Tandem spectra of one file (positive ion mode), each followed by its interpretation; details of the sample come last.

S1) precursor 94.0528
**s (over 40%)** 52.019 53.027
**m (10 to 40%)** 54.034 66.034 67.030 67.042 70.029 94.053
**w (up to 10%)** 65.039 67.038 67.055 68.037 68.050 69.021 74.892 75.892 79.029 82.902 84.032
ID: Mass differences fit HCN to 67.042. Fragments with one fitting formula: 67.030 C3H3N2+, 54.034 C3H4N+, 52.019 C3H2N+. No formula scored well. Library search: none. Eluted at 1136 s.

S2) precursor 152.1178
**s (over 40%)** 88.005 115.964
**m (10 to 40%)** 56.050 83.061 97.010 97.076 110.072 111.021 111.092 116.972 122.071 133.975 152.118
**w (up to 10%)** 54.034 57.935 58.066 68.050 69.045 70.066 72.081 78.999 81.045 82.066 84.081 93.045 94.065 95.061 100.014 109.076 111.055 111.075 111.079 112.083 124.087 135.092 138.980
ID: Mass differences fit C3H6 to 110.072. Best ion formula, uncertain: C8H14N3+. Much of the strong signal is not assigned to this ion. Eluted at 1133 s.

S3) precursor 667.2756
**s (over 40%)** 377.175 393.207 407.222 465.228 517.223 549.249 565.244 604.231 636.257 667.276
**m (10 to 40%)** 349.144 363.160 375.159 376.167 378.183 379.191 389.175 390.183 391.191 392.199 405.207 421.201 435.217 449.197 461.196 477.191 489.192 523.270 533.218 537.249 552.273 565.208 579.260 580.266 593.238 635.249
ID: Best ion formula, uncertain: C37H39N4O8+. A better scan would help confirm this. Eluted at 1135 s.

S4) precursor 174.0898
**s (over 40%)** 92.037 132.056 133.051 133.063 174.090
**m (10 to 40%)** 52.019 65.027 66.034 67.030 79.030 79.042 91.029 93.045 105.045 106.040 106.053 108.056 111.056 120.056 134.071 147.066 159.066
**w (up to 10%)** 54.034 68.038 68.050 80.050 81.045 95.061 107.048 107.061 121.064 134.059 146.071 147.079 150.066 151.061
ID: Fragments with one fitting formula: 134.071 C7H8N3+, 132.056 C7H6N3+, 106.040 C5H4N3+. No formula scored well. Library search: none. Eluted at 1134 s.

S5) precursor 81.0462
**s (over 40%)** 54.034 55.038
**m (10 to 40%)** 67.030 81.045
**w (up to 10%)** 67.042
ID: Mass differences fit HCN to 54.034. C4H5N2+; most likely C4H4N2 as [M+H]+. No structure assigned. Much of the strong signal is not assigned to this ion. Eluted at 1133 s.

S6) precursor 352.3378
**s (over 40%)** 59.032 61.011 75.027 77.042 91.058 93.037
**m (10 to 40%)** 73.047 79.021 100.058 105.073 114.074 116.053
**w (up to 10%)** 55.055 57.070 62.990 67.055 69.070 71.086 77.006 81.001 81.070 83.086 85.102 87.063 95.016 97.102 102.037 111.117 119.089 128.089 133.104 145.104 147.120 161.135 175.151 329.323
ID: Fragments with one fitting formula: 97.102 C7H13+, 83.086 C6H11+, 55.055 C4H7+. No formula scored well. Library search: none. Eluted at 1139 s.

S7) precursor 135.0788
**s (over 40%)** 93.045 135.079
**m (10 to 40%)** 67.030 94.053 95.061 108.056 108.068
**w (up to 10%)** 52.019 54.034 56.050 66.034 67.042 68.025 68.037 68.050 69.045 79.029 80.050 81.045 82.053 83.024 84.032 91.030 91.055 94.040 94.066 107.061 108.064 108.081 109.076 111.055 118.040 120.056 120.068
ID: Mass differences fit HCN to 108.068. Fragments with one fitting formula: 95.061 C5H7N2+, 93.045 C5H5N2+, 67.030 C3H3N2+. No formula scored well. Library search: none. Eluted at 1133 s.

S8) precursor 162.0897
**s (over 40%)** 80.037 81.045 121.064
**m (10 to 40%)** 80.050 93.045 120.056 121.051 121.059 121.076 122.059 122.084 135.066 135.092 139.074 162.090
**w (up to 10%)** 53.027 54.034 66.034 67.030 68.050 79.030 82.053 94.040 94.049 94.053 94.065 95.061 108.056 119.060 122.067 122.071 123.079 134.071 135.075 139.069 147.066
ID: Fragments with one fitting formula: 121.076 C7H9N2+, 120.056 C6H6N3+, 93.045 C5H5N2+. No formula scored well. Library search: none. Eluted at 1134 s.

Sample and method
Source: Arabidopsis thaliana
Mass spectrometer: Q Exactive
Preparation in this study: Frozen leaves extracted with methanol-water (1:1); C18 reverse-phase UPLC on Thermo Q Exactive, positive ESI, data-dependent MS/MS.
Sample metadata: setting: far-red enriched light; treatment: wounding; time: 6 h after wounding; method: C18 reverse phase, positive ESI, Q Exactive; material: leaves; extract: methanol-water (1:1); genotype: sulfotransferase 2a mutant
Study: Athaliana WT mutant 0-6h positive mode
